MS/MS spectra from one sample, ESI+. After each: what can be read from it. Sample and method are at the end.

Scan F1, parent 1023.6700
155.0718:4 323.2756:6[C24H35+] 324.2773:2 341.2823:17[C19H37N2O3+] 342.2867:7 494.3251:100 495.3275:33 496.3319:8 512.3386:63[C31H46NO5+] 513.3389:22 514.3466:2
Identity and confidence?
Ion formula probably C62H91N2O10+. Likely class: Steroids and steroid derivatives. (p = 0.90). RT 8.2 min.

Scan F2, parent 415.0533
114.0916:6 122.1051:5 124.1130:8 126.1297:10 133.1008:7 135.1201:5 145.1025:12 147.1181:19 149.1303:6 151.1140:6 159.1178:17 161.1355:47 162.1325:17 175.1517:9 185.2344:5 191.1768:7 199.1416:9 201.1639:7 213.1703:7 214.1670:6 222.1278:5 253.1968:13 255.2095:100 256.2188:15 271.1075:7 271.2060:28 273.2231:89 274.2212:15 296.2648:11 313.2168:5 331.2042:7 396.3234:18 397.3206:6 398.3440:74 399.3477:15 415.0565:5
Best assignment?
Small ions: 159.1178 C12H15+, 147.1181 C11H15+, 145.1025 C11H13+, 124.1130 C8H14N+. Formula: undetermined. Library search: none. RT 4.7 min.

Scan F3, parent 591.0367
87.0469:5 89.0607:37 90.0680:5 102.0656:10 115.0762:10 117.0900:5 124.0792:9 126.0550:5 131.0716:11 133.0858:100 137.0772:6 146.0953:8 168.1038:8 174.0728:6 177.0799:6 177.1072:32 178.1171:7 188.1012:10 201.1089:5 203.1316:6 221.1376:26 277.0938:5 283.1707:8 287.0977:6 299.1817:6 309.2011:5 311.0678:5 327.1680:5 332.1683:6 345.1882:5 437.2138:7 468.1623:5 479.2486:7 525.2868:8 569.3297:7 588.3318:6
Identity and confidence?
Small ions: 168.1038 C9H14NO2+, 131.0716 C6H11O3+, 102.0656 C3H8N3O+, 89.0607 C4H9O2+. Formula: undetermined. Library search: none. RT 3.4 min.

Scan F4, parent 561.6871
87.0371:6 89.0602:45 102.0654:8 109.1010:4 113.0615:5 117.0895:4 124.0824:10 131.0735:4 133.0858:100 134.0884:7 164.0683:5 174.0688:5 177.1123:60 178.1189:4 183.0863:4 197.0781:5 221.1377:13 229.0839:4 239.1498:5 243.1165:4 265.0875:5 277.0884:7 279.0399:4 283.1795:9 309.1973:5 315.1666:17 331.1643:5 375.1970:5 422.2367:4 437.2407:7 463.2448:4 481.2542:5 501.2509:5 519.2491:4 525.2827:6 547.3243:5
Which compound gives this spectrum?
Small ions: 102.0654 C3H8N3O+, 89.0602 C4H9O2+. Formula: undetermined. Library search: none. RT 3.3 min.

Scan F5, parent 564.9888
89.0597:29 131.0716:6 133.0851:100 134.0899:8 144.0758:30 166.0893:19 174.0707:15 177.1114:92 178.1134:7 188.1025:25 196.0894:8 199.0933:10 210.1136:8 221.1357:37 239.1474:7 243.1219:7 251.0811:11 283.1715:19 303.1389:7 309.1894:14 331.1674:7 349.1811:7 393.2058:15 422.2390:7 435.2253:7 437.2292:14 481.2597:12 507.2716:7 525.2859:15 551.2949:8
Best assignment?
Small ions: 131.0716 C6H11O3+, 89.0597 C4H9O2+. Formula: undetermined. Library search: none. RT 3.3 min.

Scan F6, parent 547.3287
115.0835:3 133.0842:3 135.0800:2 137.0639:3 184.0784:2 203.0716:2 207.1217:2 207.1470:3 211.0592:2 232.0921:2 235.0450:2 271.1280:3 277.0931:3 285.1534:3 297.1635:3 299.1764:100[C18H23N2O2+] 300.1835:51[C18H24N2O2+•] 301.1603:3 301.1902:17 393.1147:2 421.2214:3 422.2422:7 423.2087:2 423.2520:12[C27H35O4+ (loss of C5H8N4)] 424.2586:9[C25H34N3O3+ (loss of C7H9NO)] 447.1300:2 494.0032:2 528.3427:2 545.3377:5 547.3281:11[C32H43N4O4+ (precursor)]
Which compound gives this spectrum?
Likely formula C32H42N4O4 ([M+H]+, ion C32H43N4O4+). (p = 0.78). RT 3.6 min.

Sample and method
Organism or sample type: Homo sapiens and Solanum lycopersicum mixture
MS platform: maXis
Run details: serum percent: 25; material: mixture of human serum (NIST SRM 1950), human fecal extracts and tomato seedling extract; extract: 70/30 methanol/water, SPE Oasis HLB
Dataset: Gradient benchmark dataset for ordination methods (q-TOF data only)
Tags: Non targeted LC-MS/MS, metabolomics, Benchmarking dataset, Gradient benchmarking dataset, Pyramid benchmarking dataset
